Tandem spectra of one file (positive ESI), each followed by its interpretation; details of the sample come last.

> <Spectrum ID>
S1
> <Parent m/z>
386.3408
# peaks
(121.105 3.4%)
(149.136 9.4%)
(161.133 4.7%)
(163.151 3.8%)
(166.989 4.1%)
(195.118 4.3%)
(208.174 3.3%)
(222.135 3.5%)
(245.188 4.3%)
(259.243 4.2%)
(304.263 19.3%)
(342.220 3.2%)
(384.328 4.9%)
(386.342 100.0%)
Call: Ion formula probably C26H44NO+. Retention time: 8.2 min.

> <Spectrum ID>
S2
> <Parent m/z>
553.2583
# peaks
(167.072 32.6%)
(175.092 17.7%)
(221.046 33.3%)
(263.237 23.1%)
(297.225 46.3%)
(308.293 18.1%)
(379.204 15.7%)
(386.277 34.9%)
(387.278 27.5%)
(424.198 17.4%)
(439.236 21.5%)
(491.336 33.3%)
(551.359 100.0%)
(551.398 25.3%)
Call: Formula: undetermined. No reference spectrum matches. Retention time: 8.2 min.

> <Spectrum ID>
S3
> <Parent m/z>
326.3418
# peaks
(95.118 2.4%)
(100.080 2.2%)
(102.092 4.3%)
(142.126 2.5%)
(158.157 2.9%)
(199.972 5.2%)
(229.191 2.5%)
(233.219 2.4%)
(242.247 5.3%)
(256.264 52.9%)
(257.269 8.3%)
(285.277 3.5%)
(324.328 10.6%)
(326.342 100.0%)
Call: [M+H]+ of C21H43NO; a weak lead is amylamine-C16:0, CCCCCCCCCCCCCCCC(=O)NCCCCC or something close to it. Class: Fatty Acyls. Retention time: 8.3 min.
Fragment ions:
102.092 C5H12NO+
242.247 C15H32NO+
256.264 C16H34NO+
326.342 C21H44NO+ (precursor)

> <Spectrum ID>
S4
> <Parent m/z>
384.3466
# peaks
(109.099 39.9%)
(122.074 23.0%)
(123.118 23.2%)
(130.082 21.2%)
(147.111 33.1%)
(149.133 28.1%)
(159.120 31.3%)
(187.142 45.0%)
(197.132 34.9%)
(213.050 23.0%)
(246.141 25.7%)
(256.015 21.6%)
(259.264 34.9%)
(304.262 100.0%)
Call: Ion formula probably C23H46NO3+. Some main peaks are unassigned, so the spectrum may be mixed. Retention time: 8.2 min.

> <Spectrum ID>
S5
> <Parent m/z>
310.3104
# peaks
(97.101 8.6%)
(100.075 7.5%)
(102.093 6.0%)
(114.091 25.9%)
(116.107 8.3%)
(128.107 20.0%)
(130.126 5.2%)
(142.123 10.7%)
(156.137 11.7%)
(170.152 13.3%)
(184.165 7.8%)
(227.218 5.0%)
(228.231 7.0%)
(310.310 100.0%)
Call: C20H40NO+; most likely C20H39NO as [M+H]+. No structure assigned. Retention time: 8.2 min.
Fragment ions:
97.101 C7H13+
100.075 C5H10NO+
114.091 C6H12NO+
116.107 C6H14NO+
128.107 C7H14NO+
142.123 C8H16NO+
156.137 C9H18NO+
228.231 C14H30NO+
310.310 C20H40NO+ (precursor)

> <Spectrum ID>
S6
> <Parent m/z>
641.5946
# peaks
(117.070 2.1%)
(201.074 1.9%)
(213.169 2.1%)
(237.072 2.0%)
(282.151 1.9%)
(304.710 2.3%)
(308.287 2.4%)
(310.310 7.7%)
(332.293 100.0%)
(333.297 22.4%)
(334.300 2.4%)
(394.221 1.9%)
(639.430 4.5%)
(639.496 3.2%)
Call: Ion formula C40H78N2NaO2+; adduct and structure open. A better scan would help confirm this. Retention time: 8.1 min.
Fragment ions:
310.310 C20H40NO+

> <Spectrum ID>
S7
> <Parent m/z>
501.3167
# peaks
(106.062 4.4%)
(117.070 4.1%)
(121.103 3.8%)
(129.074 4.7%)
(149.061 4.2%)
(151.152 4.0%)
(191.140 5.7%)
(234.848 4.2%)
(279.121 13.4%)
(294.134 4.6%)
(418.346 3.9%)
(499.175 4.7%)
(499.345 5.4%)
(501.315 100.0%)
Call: Fragments with one fitting formula: 117.070 C9H9+. Formula: undetermined. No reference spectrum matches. Retention time: 8.1 min.

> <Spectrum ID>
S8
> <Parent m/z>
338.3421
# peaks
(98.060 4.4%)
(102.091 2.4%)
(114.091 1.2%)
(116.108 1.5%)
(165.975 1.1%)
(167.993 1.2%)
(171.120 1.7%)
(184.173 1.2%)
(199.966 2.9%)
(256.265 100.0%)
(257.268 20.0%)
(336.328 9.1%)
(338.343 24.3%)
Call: Ion formula C22H44NO+; adduct and structure open. A better scan would help confirm this. Retention time: 8.2 min.

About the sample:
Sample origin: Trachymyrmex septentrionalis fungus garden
Instrument: maXis
This injection: method: C18 UHPLC, maXis Q-TOF ESI; extract: DCM:MeOH 2:1; material: fungus garden
Project: 20180213 NSF FGA metadata MassIVE
